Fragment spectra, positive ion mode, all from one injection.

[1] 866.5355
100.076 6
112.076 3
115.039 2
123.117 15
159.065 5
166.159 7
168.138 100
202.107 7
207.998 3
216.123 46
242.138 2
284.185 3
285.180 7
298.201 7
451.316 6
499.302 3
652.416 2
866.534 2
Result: Fragments with one fitting formula: 166.159 C11H20N+, 123.117 C9H15+. No confident formula. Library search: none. Observed at 17.8 min.

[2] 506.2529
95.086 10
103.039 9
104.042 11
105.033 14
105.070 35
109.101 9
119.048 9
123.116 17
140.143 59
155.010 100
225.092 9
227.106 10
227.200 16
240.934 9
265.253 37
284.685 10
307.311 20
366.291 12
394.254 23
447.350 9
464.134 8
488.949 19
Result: Fragments with one fitting formula: 140.143 C9H18N+, 123.116 C9H15+, 109.101 C8H13+, 105.070 C8H9+, 103.039 C4H7O3+, 95.086 C7H11+. No confident formula. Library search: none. Observed at 17.6 min.

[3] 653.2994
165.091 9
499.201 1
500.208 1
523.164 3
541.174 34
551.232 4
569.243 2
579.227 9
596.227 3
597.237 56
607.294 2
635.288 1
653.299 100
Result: Neutral losses: C4H8 to 597.237. Tentative formulas, best first: C29H49O16+ (95% of fragment height); C42H41N2O5+ (98% of fragment height). If right, neutral C29H48O16, [M+H]+. Assuming C29H49O16+: peaks explained: 597.237 C25H41O16+, 579.227 C25H39O15+, 569.243 C24H41O15+, 551.232 C24H39O14+, 541.174 C21H33O16+, 523.164 C21H31O15+, 165.091 C10H13O2+. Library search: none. Observed at 16.5 min.

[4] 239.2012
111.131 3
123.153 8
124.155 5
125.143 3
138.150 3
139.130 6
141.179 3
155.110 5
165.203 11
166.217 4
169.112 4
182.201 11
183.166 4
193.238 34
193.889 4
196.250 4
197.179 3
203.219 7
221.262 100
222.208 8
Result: Tentative composition C15H27O2+. A better scan would help confirm this. Some main peaks are unassigned, so the spectrum may be mixed. Observed at 16.3 min.

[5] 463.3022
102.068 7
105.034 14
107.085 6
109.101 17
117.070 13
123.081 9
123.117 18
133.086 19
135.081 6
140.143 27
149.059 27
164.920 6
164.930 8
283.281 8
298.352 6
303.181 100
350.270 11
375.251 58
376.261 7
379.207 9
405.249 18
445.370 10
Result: Fragments with one fitting formula: 140.143 C9H18N+, 135.081 C9H11O+, 123.117 C9H15+, 123.081 C8H11O+, 117.070 C9H9+, 109.101 C8H13+, 107.085 C8H11+. No confident formula. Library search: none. Observed at 16.6 min.

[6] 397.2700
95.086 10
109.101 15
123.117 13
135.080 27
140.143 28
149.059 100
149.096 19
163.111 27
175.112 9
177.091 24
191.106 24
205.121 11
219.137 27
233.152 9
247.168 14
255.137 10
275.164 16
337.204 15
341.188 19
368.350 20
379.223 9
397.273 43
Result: Fragments with one fitting formula: 140.143 C9H18N+, 123.117 C9H15+, 109.101 C8H13+, 95.086 C7H11+. No confident formula. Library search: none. Observed at 17.5 min.

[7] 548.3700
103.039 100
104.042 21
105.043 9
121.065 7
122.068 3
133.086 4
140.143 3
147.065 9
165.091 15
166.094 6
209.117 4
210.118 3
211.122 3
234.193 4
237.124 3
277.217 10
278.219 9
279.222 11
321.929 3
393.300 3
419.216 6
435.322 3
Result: Tentative composition C28H55NO7P+. A better scan would help confirm this. Estimated probability 0.65. Observed at 16.9 min.
Peak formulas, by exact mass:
  m/z 419.216 C20H36O7P+
  m/z 277.217 C18H29O2+
  m/z 209.117 C12H17O3+
  m/z 165.091 C10H13O2+
  m/z 147.065 C6H11O4+
  m/z 121.065 C8H9O+
  m/z 103.039 C4H7O3+

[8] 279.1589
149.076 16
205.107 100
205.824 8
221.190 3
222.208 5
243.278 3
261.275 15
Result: Composition C16H23O4+; not identified further. A better scan would help confirm this. Some main peaks are unassigned, so the spectrum may be mixed. Observed at 16.6 min.

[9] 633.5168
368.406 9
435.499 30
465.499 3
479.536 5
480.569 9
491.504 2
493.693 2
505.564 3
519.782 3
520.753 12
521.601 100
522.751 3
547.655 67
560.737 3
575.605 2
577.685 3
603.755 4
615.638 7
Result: Reads as inorganic or metal-containing ion. A better scan would help confirm this. Estimated probability 0.78. Observed at 17.7 min.

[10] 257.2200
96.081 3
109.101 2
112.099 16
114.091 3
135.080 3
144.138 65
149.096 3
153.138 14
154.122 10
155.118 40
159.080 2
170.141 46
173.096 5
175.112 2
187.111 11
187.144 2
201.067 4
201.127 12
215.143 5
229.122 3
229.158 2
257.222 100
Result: Tentative formulas, best first: C14H29N2O2+ (68% of fragment height). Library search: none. Observed at 17.2 min.

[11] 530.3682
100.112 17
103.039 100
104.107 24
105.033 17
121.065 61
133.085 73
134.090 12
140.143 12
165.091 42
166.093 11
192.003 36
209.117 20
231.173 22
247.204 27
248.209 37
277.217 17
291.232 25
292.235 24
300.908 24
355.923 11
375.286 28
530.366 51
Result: Tentative composition C28H52NO8+. Estimated probability 0.59. Observed at 17.5 min.
Peak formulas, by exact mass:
  m/z 530.366 C28H52NO8+ precursor
  m/z 291.232 C19H31O2+
  m/z 277.217 C18H29O2+
  m/z 247.204 C17H27O+
  m/z 231.173 C16H23O+
  m/z 209.117 C12H17O3+
  m/z 165.091 C10H13O2+
  m/z 121.065 C8H9O+
  m/z 105.033 C7H5O+
  m/z 103.039 C4H7O3+

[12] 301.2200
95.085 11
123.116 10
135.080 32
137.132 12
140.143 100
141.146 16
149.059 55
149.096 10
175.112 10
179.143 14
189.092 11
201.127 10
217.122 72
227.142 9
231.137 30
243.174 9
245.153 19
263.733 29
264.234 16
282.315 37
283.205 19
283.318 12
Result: Fragments with one fitting formula: 137.132 C10H17+, 123.116 C9H15+, 95.085 C7H11+. No confident formula. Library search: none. Observed at 17.6 min.

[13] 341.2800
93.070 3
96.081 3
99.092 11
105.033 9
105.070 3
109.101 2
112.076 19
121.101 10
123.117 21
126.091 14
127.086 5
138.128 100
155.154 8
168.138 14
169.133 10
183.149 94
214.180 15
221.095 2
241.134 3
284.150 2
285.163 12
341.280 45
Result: Tentative composition C19H37N2O3+. Estimated probability 0.63. Observed at 16.7 min.
Peak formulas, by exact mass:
  m/z 341.280 C19H37N2O3+ precursor
  m/z 214.180 C12H24NO2+
  m/z 183.149 C10H19N2O+
  m/z 169.133 C9H17N2O+
  m/z 168.138 C10H18NO+
  m/z 155.154 C9H19N2+
  m/z 138.128 C9H16N+
  m/z 127.086 C6H11N2O+
  m/z 126.091 C7H12NO+
  m/z 123.117 C9H15+
  m/z 121.101 C9H13+
  m/z 112.076 C6H10NO+
  m/z 105.033 C7H5O+
  m/z 99.092 C5H11N2+

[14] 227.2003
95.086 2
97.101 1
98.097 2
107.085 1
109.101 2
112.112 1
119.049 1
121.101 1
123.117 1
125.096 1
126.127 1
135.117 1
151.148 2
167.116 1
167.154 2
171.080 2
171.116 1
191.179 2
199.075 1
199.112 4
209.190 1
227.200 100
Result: Ion C14H27O2+, likely [M+H]+ of C14H26O2; structure open. Observed at 17.3 min.

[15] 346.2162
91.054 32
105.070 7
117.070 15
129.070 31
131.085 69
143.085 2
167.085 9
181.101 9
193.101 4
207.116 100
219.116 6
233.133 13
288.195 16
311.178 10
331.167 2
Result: Tentative composition C24H28NO+. Estimated probability 0.82. Observed at 17.7 min.
Peak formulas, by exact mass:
  m/z 311.178 C24H23+
  m/z 233.133 C18H17+
  m/z 219.116 C17H15+
  m/z 207.116 C16H15+
  m/z 193.101 C15H13+
  m/z 181.101 C14H13+
  m/z 167.085 C13H11+
  m/z 131.085 C10H11+
  m/z 129.070 C10H9+
  m/z 117.070 C9H9+
  m/z 105.070 C8H9+
  m/z 91.054 C7H7+

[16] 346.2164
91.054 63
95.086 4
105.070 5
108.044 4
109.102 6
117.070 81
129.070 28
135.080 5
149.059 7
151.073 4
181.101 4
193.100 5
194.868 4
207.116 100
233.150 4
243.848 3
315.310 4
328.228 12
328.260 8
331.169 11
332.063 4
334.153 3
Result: Tentative composition C24H28NO+. Estimated probability 0.60. Observed at 16.7 min.
Peak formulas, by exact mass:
  m/z 207.116 C16H15+
  m/z 193.100 C15H13+
  m/z 181.101 C14H13+
  m/z 135.080 C9H11O+
  m/z 129.070 C10H9+
  m/z 117.070 C9H9+
  m/z 109.102 C8H13+
  m/z 105.070 C8H9+
  m/z 91.054 C7H7+

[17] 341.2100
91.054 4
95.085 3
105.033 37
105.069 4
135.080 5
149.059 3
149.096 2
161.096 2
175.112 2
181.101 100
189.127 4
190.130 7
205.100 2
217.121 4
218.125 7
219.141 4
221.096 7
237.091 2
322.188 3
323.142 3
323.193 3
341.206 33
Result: Tentative composition C22H29O3+. Estimated probability 0.76. Observed at 17.8 min.
Peak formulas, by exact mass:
  m/z 217.121 C14H17O2+
  m/z 181.101 C14H13+
  m/z 135.080 C9H11O+
  m/z 105.069 C8H9+
  m/z 105.033 C7H5O+
  m/z 91.054 C7H7+

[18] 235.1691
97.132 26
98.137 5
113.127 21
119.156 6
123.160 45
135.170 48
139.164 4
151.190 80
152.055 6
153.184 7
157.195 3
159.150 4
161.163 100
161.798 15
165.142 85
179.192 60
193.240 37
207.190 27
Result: Composition C15H23O2+; not identified further. A better scan would help confirm this. Some main peaks are unassigned, so the spectrum may be mixed. Observed at 16.7 min.

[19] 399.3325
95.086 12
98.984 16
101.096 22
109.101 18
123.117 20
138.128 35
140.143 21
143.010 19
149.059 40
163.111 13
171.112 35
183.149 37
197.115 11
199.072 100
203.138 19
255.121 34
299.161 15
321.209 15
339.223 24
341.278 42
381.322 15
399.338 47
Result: Neutral losses: H2O to 381.322. Fragments with one fitting formula: 140.143 C9H18N+, 138.128 C9H16N+, 123.117 C9H15+, 109.101 C8H13+, 101.096 C6H13O+, 95.086 C7H11+. No confident formula. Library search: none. Observed at 17.0 min.

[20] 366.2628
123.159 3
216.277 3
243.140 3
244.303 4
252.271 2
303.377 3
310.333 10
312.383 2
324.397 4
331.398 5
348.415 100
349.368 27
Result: Composition C21H36NO4+; not identified further. A better scan would help confirm this. Some main peaks are unassigned, so the spectrum may be mixed. Observed at 17.2 min.

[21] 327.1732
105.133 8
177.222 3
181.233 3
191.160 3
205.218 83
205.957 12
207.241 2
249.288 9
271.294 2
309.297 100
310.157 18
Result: Tentative composition C24H23O+. A better scan would help confirm this. Some main peaks are unassigned, so the spectrum may be mixed. Observed at 17.2 min.

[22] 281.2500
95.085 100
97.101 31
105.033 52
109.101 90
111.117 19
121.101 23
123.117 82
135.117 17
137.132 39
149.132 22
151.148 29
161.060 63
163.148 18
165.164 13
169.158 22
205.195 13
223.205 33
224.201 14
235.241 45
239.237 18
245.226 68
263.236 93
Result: No confident formula. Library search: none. Observed at 16.6 min.

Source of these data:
Organism or sample type: Homo sapiens
Instrument: LTQ Orbitrap Velos
Treatment: icMERS-CoV infection
Time: 48 h
Method: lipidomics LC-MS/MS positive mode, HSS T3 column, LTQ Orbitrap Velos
Material: primary human airway epithelial cells
Project: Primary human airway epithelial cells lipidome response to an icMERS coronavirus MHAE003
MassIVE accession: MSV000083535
